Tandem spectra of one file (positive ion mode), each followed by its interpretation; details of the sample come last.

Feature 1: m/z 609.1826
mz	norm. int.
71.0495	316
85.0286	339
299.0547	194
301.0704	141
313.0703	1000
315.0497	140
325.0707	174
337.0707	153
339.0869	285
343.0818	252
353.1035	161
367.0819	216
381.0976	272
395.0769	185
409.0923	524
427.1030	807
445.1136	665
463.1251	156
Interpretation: Mass differences fit C6H10O4 to 463.1251. [M+H]+ of C28H32O15; a weak lead is COc1cc2oc(-c3ccc(O)c(O)c3)cc(=O)c2c(O)c1C1OC(CO)C(O)C(O)C1OC1OC(C)C(O)C(O)C1O or something close to it. Class: Flavonoids. It comes off at 9.0 min.

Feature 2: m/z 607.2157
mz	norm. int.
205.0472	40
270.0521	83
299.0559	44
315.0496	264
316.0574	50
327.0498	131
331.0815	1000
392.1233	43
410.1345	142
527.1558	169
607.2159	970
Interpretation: Peaks explained: 527.1558 C27H27O11+, 331.0815 C17H15O7+, 327.0498 C17H11O7+, 315.0496 C16H11O7+, 299.0559 C16H11O6+, 205.0472 C9H10NaO4+. Ion formula probably C31H36NaO11+. It comes off at 9.3 min.

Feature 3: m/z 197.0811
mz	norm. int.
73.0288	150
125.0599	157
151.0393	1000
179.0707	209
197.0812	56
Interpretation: Mass differences fit H2O to 179.0707, C2H6O to 151.0393. Main product ions: 179.0707 C10H11O3+, 151.0393 C8H7O3+. Tentatively beta-Hydroxypropiovanillone, COc1cc(C(=O)CCO)ccc1O (C10H12O4, [M+H]+). Class: Organooxygen compounds. It comes off at 8.3 min.
Ranked candidates for C10H12O4 [M+H]+: beta-Hydroxypropiovanillone, COc1cc(C(=O)CCO)ccc1O: 0.58 | 3-hydroxy-1-(3-hydroxy-4-methoxyphenyl)propan-1-one, COc1ccc(C(=O)CCO)cc1O: 0.03 | none of these: 0.39

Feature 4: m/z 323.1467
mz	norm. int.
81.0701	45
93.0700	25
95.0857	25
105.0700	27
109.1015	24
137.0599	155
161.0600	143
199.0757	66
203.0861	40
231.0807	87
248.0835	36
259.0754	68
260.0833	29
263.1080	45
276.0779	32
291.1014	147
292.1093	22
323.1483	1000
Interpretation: C15H24NaO6+; most likely C15H24O6 as [M+Na]+. No structure assigned. This scan alone may not settle the call. It comes off at 9.3 min.

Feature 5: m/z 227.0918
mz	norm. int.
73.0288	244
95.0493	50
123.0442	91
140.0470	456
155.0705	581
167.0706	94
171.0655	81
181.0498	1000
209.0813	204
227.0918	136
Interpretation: Mass differences fit H2O to 209.0813, C2H6O to 181.0498. [M+H]+ of C11H14O5, probably COc1cc(C(=O)CCO)cc(OC)c1O. Class: Organooxygen compounds. It comes off at 8.4 min.
Ranked candidates for C11H14O5 [M+H]+: COc1cc(C(=O)CCO)cc(OC)c1O: 0.73 | none of these: 0.27

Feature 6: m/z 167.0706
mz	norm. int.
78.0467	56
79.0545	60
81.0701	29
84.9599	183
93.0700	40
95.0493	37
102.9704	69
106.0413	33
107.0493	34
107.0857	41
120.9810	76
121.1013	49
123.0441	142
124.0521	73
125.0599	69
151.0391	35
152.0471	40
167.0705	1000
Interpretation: Mass differences fit C2H2O to 125.0599, C2H4O2 to 107.0493, C2H2O3 to 93.0700, C3H2O3 to 81.0701. The ion is C9H11O3+. It comes off at 8.9 min.
Ranked candidates: COc1cc(CO)cc(OC)c1O as [M+H-H2O]+: 0.06 | 2,4-Dimethoxybenzaldehyde, COc1ccc(C=O)c(OC)c1 as [M+H]+: 0.04 | none of these: 0.90

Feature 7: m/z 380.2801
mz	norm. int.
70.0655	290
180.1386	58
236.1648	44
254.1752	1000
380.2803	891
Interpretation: The ion is C22H38NO4+. This scan alone may not settle the call. It comes off at 9.1 min.

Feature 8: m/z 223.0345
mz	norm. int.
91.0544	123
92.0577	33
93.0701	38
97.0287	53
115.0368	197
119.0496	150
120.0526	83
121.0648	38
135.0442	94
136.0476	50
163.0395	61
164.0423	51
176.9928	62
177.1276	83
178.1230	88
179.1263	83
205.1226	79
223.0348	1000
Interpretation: Mass differences fit C2H6O to 176.9928. Ion formula probably C5H13NaO6P+. This scan alone may not settle the call. It comes off at 8.6 min.

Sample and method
Study organism: Solanum lycopersicum
Instrument: Q Exactive
Preparation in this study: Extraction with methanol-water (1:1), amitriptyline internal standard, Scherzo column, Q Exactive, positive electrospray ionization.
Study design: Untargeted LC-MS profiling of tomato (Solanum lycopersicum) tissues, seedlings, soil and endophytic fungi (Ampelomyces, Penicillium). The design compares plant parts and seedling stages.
Material: soil
Extract: methanol-water (1:1)
Method: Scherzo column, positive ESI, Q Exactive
Data set: Tomato Endophyte Positive Mode
